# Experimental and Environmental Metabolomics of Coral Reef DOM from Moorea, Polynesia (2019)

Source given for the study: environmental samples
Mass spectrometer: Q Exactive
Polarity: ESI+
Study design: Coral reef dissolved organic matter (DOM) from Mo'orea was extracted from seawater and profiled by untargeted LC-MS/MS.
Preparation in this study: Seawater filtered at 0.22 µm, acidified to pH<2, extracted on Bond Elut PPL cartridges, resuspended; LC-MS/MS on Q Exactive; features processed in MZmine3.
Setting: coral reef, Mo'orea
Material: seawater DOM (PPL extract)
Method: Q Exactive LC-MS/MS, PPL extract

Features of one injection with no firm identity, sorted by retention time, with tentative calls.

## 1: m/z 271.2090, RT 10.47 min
271.209   100 (C16H31OS+ (precursor))
95.086   12 (C7H11+)
109.101   11 (C8H13+)
81.070   7 (C6H9+)
83.086   7 (C6H11+)
97.101   7 (C7H13+)
123.117   7 (C9H15+)
111.117   5 (C8H15+)
77.006   5 (C2H5OS+)
137.132   4 (C10H17+)
133.068   4 (C6H13OS+)
151.148   3 (C11H19+)
119.053   3 (C5H11OS+)
91.021   2 (C3H7OS+)
221.227   2 (C16H29+ (H2OS lost))
125.132   2 (C9H17+)
105.037   2 (C4H9OS+)
165.164   2 (C12H21+)
147.084   2 (C7H15OS+)
85.101   1 (C6H13+)
161.099   1 (C8H17OS+)
115.058   1 (C6H11S+)
What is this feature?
Ion C16H31OS+, likely [M+H]+ of C16H30OS; structure open. (p = 0.88)

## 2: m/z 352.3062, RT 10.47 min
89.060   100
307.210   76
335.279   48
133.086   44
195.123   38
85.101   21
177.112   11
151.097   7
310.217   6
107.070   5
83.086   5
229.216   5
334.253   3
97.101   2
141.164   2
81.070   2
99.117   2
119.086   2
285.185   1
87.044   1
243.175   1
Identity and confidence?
Losses from the precursor: NH3 to 335.279. Fragments with one fitting formula: 151.097 C6H15O4+, 133.086 C6H13O3+, 107.070 C4H11O3+, 89.060 C4H9O2+, 85.101 C6H13+, 83.086 C6H11+. Commonly read as 133.086 (polyethylene glycol unit), 89.060 (polyethylene glycol unit), though other structures fit. No confident formula. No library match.

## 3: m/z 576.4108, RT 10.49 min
89.060   100 (C4H9O2+)
133.086   59 (C6H13O3+)
277.217   39 (C18H29O2+)
233.190   25 (C16H25O+)
121.065   25 (C8H9O+)
165.091   21 (C10H13O2+)
559.385   19 (C30H55O9+ (NH3 lost))
145.122   15 (C8H17O2+)
177.112   13 (C8H17O4+)
447.259   13 (C22H39O9+)
147.080   12 (C10H11O+)
87.044   11 (C4H7O2+)
321.243   8
209.117   7 (C12H17O3+)
576.411   7 (C30H58NO9+ (precursor))
149.096   5 (C10H13O+)
191.107   5 (C12H15O2+)
131.070   5 (C6H11O3+)
298.347   4 (C20H44N+)
93.070   4
270.315   4
259.207   4
What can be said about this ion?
[M+NH4]+ of C30H54O9; best candidate, uncertain: Anapoe-X-114, CC(C)(C)CC(C)(C)c1ccc(OCCOCCOCCOCCOCCOCCOCCOCCO)cc1. (p = 0.52).
Structure candidates for C30H54O9 [M+NH4]+, most likely first: Anapoe-X-114, CC(C)(C)CC(C)(C)c1ccc(OCCOCCOCCOCCOCCOCCOCCOCCO)cc1: 0.52; CCCCCCCCc1ccc(OCCOCCOCCOCCOCCOCCOCCOCCO)cc1: 0.11; none of these: 0.37

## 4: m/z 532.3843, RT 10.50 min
89.060   100
133.086   75
121.065   46 (C8H9O+)
277.216   43 (C18H29O2+)
233.190   35 (C16H25O+)
403.233   33 (C20H35O8+)
165.091   33 (C10H13O2+)
515.358   32 (C28H51O8+ (NH3 lost))
177.112   20
209.117   16 (C12H17O3+)
147.081   16 (C10H11O+)
87.044   12 (C4H7O2+)
321.243   11
315.181   5 (C16H27O6+)
149.096   5 (C10H13O+)
532.381   5 (C28H54NO8+ (precursor))
93.070   5 (C7H9+)
191.107   4 (C12H15O2+)
163.112   4 (C11H15O+)
259.206   4
131.070   4
221.138   3
What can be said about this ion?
[M+NH4]+ of C28H50O8, probably CC(C)(C)CC(C)(C)c1ccc(OCCOCCOCCOCCOCCOCCOCCO)cc1. Class: Benzene and substituted derivatives. (p = 0.74).
Structure candidates for C28H50O8 [M+NH4]+, most likely first: CC(C)(C)CC(C)(C)c1ccc(OCCOCCOCCOCCOCCOCCOCCO)cc1: 0.74; none of these: 0.26

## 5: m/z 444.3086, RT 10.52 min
199.073   100 (C6H16O5P+)
299.162   78 (C12H28O6P+)
315.181   65
399.251   45 (C18H40O7P+ (C2H7N lost))
121.065   43 (C8H9O+)
89.060   43 (C4H9O2+)
133.086   32 (C6H13O3+)
165.091   29 (C10H13O2+)
101.096   22 (C6H13O+)
83.086   20 (C6H11+)
427.306   19
143.011   13 (C2H8O5P+)
209.117   12 (C12H17O3+)
277.216   12 (C18H29O2+)
98.984   10 (H4O4P+)
233.190   9 (C16H25O+)
147.081   7 (C10H11O+)
93.070   5 (C7H9+)
177.112   5 (C8H17O4+)
125.000   4
227.128   3
225.089   3
Best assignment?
Tentative composition C20H47NO7P+. This scan alone may not settle the call. (p = 0.83)

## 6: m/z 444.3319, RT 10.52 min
199.073   100
299.162   79
315.181   65 (C16H27O6+)
399.251   45
121.065   41 (C8H9O+)
89.060   39
133.086   32
165.091   28 (C10H13O2+)
101.096   21 (C6H13O+)
83.086   20 (C6H11+)
427.306   19 (C24H43O6+ (NH3 lost))
143.011   12
209.117   12 (C12H17O3+)
277.216   11
98.984   10
233.190   10 (C16H25O+)
147.080   7 (C10H11O+)
177.112   5
93.070   4 (C7H9+)
125.000   4
243.099   3
227.128   3
What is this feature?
The ion is C24H46NO6+. Class: Benzene and substituted derivatives. (p = 1.00)

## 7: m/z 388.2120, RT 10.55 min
163.076   100 (C10H11O2+)
105.034   28 (C7H5O+)
343.210   23
95.086   11 (C7H11+)
109.101   10 (C8H13+)
311.166   10
81.070   10 (C6H9+)
129.055   8 (C6H9O3+)
343.269   8
293.250   8
121.101   7 (C9H13+)
315.179   5
107.086   5 (C8H11+)
119.086   4 (C9H11+)
123.117   4 (C9H15+)
93.070   4 (C7H9+)
370.349   4
135.117   4
105.070   4
149.133   4
370.255   4
163.149   3
Identity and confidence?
Ion C22H30NO5+, likely [M+NH4]+ of C22H26O5; structure open. (p = 0.85)

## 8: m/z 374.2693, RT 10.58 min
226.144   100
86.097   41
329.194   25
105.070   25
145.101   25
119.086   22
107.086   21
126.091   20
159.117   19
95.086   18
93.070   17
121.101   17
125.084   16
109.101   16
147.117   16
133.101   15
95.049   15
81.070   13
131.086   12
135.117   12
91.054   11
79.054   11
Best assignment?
Ranked ion formulas (unconfirmed): C23H36NO3+ 0.86. The first would be C23H35NO3 as [M+H]+. Under C23H36NO3+: peaks explained: 226.144 C12H20NO3+, 159.117 C12H15+, 147.117 C11H15+, 145.101 C11H13+, 135.117 C10H15+, 133.101 C10H13+, 131.086 C10H11+, 126.091 C7H12NO+, 121.101 C9H13+, 119.086 C9H11+, 109.101 C8H13+, 107.086 C8H11+, 105.070 C8H9+, 95.086 C7H11+, 95.049 C6H7O+, 93.070 C7H9+, 91.054 C7H7+, 86.097 C5H12N+, 81.070 C6H9+, 79.054 C6H7+. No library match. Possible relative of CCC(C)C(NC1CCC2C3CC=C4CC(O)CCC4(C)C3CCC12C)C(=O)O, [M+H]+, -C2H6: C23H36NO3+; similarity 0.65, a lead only.

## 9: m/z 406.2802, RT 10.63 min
129.018   100 (C5H5O4+)
185.081   79 (C9H13O4+)
259.154   30 (C13H23O5+)
251.007   19
137.096   14 (C9H13O+)
389.111   10
157.014   6 (C6H5O5+)
109.101   5 (C8H13+)
95.086   4
139.002   4
81.070   3
111.008   3
361.223   3
123.117   2
144.093   2
83.086   2
183.102   2
97.101   2
107.086   1
159.117   1
133.101   1
213.076   1
Annotation?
Tentatively CCCCCCOC(=O)C(O)(CC(=O)OCCCC)CC(=O)OCCCC or a related isomer (C20H36O7, [M+NH4]+). (p = 0.53).
Structure candidates for C20H36O7 [M+NH4]+, most likely first: CCCCCCOC(=O)C(O)(CC(=O)OCCCC)CC(=O)OCCCC: 0.25; CCCCCCOC(=O)CC(O)(CC(=O)OCCCC)C(=O)OCCCC (in silico): 0.10; none of these: 0.65

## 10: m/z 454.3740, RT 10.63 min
89.060   100 (C4H9O2+)
85.101   47 (C6H13+)
133.086   20 (C6H13O3+)
229.216   19 (C14H29O2+)
131.107   12 (C7H15O2+)
437.348   11 (C23H49O7+ (NH3 lost))
273.243   9
87.044   8 (C4H7O2+)
83.086   7 (C6H11+)
117.091   6 (C6H13O2+)
141.164   5 (C10H21+)
177.112   5 (C8H17O4+)
185.190   5 (C12H25O+)
99.117   5 (C7H15+)
191.128   3
147.102   3
287.258   3
175.133   3
103.075   3
97.101   2
87.081   2
283.175   2
Best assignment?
Tentatively CCCCCCCCCCCOCCOCCOCCOCCOCCOCCO or a related isomer (C23H48O7, [M+NH4]+). (p = 0.51)

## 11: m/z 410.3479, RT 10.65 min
89.060   100
85.101   39 (C6H13+)
229.216   20
393.321   15 (C21H45O6+ (NH3 lost))
131.107   13 (C7H15O2+)
133.086   9
87.044   7 (C4H7O2+)
177.112   6
83.086   6 (C6H11+)
147.102   5 (C7H15O3+)
273.242   4
287.258   4
117.091   4
141.164   4
99.117   3
185.190   3
97.101   2
103.075   2
107.070   2
253.165   2
129.091   2
87.081   1
Identity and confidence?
Tentatively 2-[2-[2-[2-(2-undecoxyethoxy)ethoxy]ethoxy]ethoxy]ethanol, CCCCCCCCCCCOCCOCCOCCOCCOCCO or a related isomer (C21H44O6, [M+NH4]+). (p = 0.51)

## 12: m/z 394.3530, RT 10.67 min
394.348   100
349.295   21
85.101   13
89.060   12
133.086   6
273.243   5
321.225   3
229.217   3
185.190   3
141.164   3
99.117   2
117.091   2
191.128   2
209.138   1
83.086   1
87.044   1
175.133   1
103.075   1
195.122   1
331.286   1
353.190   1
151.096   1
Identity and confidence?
Losses from the precursor: C2H7N to 349.295. Fragments with one fitting formula: 141.164 C10H21+, 133.086 C6H13O3+, 117.091 C6H13O2+, 103.075 C5H11O2+, 99.117 C7H15+, 89.060 C4H9O2+, 87.044 C4H7O2+, 85.101 C6H13+, 83.086 C6H11+. Commonly read as 133.086 (polyethylene glycol unit), 89.060 (polyethylene glycol unit), though other structures fit. No confident formula. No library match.

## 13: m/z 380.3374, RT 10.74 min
89.060   100
195.123   87 (C8H19O5+)
363.311   74 (C20H43O5+ (NH3 lost))
133.086   57
85.101   40 (C6H13+)
177.112   14
151.097   9 (C6H15O4+)
107.070   6 (C4H11O3+)
97.101   4 (C7H13+)
111.117   4 (C8H15+)
99.117   3
307.209   3
83.086   2
335.241   2
257.248   1
113.132   1
87.044   1
What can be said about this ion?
Likely 3,6,9,12-Tetraoxatetracosan-1-ol, CCCCCCCCCCCCOCCOCCOCCOCCO or a close isomer (C20H42O5, [M+NH4]+). (p = 0.83).
Structure candidates for C20H42O5 [M+NH4]+, most likely first: 3,6,9,12-Tetraoxatetracosan-1-ol, CCCCCCCCCCCCOCCOCCOCCOCCO: 0.83; 2-[2-[2-[2-(3-methylundecoxy)ethoxy]ethoxy]ethoxy]ethanol, CCCCCCCCC(C)CCOCCOCCOCCOCCO: 0.06; none of these: 0.11

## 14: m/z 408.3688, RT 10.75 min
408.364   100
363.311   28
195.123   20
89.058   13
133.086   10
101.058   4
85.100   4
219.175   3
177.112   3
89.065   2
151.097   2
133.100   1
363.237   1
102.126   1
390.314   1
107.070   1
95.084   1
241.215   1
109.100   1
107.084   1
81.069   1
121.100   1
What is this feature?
Losses from the precursor: C2H7N to 363.311. Fragments with one fitting formula: 151.097 C6H15O4+, 133.086 C6H13O3+. Commonly read as 133.086 (polyethylene glycol unit), though other structures fit. No confident formula. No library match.

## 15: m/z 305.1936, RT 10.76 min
305.193   100 (C19H29OS+ (precursor))
85.101   20 (C6H13+)
89.060   18
189.073   11 (C12H13S+)
217.105   10 (C14H17S+ (C5H12O lost))
175.058   10 (C11H11S+)
231.120   9 (C15H19S+ (C4H10O lost))
203.089   9 (C13H15S+)
245.136   5 (C16H21S+ (C3H8O lost))
161.042   5 (C10H9S+)
151.097   4
163.058   3 (C10H11S+)
83.086   3 (C6H11+)
177.073   3 (C11H13S+)
191.089   3 (C12H15S+)
149.042   3 (C9H9S+)
133.086   2
288.191   2 (C19H28S+•)
97.101   2 (C7H13+)
95.086   2 (C7H11+)
121.101   2 (C9H13+)
81.070   2 (C6H9+)
Which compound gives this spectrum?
Tentative composition C19H29OS+. This scan alone may not settle the call. (p = 0.81)

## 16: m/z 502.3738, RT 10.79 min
89.060   100
133.086   68
121.065   57 (C8H9O+)
359.207   52 (C18H31O7+)
165.091   43 (C10H13O2+)
291.232   40
247.206   28 (C17H27O+)
485.348   26 (C27H49O7+ (NH3 lost))
85.101   23 (C6H13+)
209.117   16 (C12H17O3+)
177.112   16
147.081   14 (C10H11O+)
87.044   8 (C4H7O2+)
93.070   7 (C7H9+)
149.096   6 (C10H13O+)
271.154   6 (C14H23O5+)
335.258   5
135.081   4 (C9H11O+)
163.112   4 (C11H15O+)
315.180   4
91.054   3
167.107   3
What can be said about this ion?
Tentatively CCCCCCCCCc1ccc(OCCOCCOCCOCCOCCOCCO)cc1 or a related isomer (C27H48O7, [M+NH4]+). (p = 0.51).
Structure candidates for C27H48O7 [M+NH4]+, most likely first: CCCCCCC(C)(C)c1ccc(OCCOCCOCCOCCOCCOCCO)cc1: 0.21; CCCCCCCCCc1ccc(OCCOCCOCCOCCOCCOCCO)cc1: 0.14; none of these: 0.65

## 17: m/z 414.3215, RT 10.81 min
271.154   100 (C14H23O5+)
121.065   65 (C8H9O+)
165.091   44 (C10H13O2+)
89.060   43
133.086   25
85.101   18 (C6H13+)
209.117   12 (C12H17O3+)
397.295   10 (C23H41O5+ (NH3 lost))
93.070   8 (C7H9+)
291.232   6
177.112   6
147.080   5 (C10H11O+)
247.206   5
183.102   5 (C10H15O3+)
414.317   4 (C23H44NO5+ (precursor))
227.128   3
91.054   2
95.049   2
369.225   2
163.112   2
119.049   2
149.096   2
Best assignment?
Ion C23H44NO5+, likely [M+NH4]+ of C23H40O5; structure open. (p = 1.00).
Structure candidates for C23H40O5 [M+NH4]+, most likely first: CCCCCCC(C)(C)c1ccc(OCCOCCOCCOCCO)cc1: 0.30; none of these: 0.70

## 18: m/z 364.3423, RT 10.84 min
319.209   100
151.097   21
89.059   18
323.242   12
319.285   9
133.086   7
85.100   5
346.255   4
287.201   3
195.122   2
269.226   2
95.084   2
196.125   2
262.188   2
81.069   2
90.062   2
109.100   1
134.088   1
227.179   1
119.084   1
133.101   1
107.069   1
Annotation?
Tentative composition C20H46NO4+. This scan alone may not settle the call.

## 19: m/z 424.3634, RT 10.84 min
89.060   100
133.086   54
85.101   45 (C6H13+)
239.149   32 (C10H23O6+)
407.337   27 (C22H47O6+ (NH3 lost))
151.097   12 (C6H15O4+)
177.112   9
99.117   6 (C7H15+)
117.091   5 (C6H13O2+)
117.055   5 (C5H9O3+)
83.086   4 (C6H11+)
229.216   4 (C14H29O2+)
291.253   4 (C16H35O4+)
273.242   4
87.044   4 (C4H7O2+)
141.164   4
195.123   4
97.101   3
103.075   3
185.190   3
107.070   3
379.267   2
Best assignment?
Likely Laureth-5, CCCCCCCCCCCCOCCOCCOCCOCCOCCO or a close isomer (C22H46O6, [M+NH4]+). (p = 0.81).
Structure candidates for C22H46O6 [M+NH4]+, most likely first: Laureth-5, CCCCCCCCCCCCOCCOCCOCCOCCOCCO: 0.81; none of these: 0.19

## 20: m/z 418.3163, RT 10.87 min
201.112   100 (C10H17O4+)
129.055   49 (C6H9O3+)
111.044   43 (C6H7O2+)
401.217   29
147.065   29 (C6H11O4+)
183.102   25 (C10H15O3+)
101.060   20 (C5H9O2+)
329.160   12
255.159   5
83.049   5 (C5H7O+)
345.225   4
311.149   3
383.206   2
347.172   2
What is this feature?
Ion C22H44NO6+, likely [M+NH4]+ of C22H40O6; structure open. Class: Fatty Acyls. (p = 0.80)

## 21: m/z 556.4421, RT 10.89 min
89.060   100 (C4H9O2+)
133.086   74 (C6H13O3+)
371.228   31 (C16H35O9+)
177.112   21 (C8H17O4+)
283.175   4 (C12H27O7+)
87.044   4 (C4H7O2+)
327.202   4
221.138   3
131.070   2
239.149   2
107.070   1
556.447   1 (C28H62NO9+ (precursor))
Identity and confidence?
Likely Octaethylene glycol monododecyl ether, CCCCCCCCCCCCOCCOCCOCCOCCOCCOCCOCCOCCO or a close isomer (C28H58O9, [M+NH4]+). (p = 0.75).
Structure candidates for C28H58O9 [M+NH4]+, most likely first: Octaethylene glycol monododecyl ether, CCCCCCCCCCCCOCCOCCOCCOCCOCCOCCOCCOCCO: 0.75; none of these: 0.25

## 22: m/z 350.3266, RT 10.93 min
151.097   100 (C6H15O4+)
89.060   64
85.101   52 (C6H13+)
333.300   31 (C19H41O4+ (NH3 lost))
309.225   29
133.086   22
107.070   4
99.117   3
301.181   3
113.133   2
273.222   2
332.238   2
185.154   2
83.086   1
111.117   1
97.101   1
224.107   1
127.148   1
259.243   1
95.086   1
Identity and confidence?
Tentatively 2-[2-(2-tridecoxyethoxy)ethoxy]ethanol, CCCCCCCCCCCCCOCCOCCOCCO or a related isomer (C19H40O4, [M+NH4]+). (p = 0.56).
Structure candidates for C19H40O4 [M+NH4]+, most likely first: 2-[2-(2-tridecoxyethoxy)ethoxy]ethanol, CCCCCCCCCCCCCOCCOCCOCCO: 0.56; none of these: 0.44
